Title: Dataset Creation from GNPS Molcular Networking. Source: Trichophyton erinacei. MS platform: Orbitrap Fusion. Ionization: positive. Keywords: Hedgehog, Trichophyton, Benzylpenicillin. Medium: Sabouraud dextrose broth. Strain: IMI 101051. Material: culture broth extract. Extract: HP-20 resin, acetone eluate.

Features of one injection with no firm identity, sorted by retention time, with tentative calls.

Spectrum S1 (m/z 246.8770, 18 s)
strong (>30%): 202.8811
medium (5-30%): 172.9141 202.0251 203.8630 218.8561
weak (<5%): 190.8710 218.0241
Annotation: Likely inorganic or metal-containing ion. Confidence 0.65.

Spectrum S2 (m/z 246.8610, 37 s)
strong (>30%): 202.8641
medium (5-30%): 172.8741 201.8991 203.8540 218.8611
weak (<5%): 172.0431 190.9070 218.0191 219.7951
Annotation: Likely inorganic or metal-containing ion. Confidence 0.65.

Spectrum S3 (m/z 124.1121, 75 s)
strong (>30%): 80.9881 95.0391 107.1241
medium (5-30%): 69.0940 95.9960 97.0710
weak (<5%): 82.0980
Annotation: Ion formula probably C8H14N+. Some main peaks are unassigned, so the spectrum may be mixed.
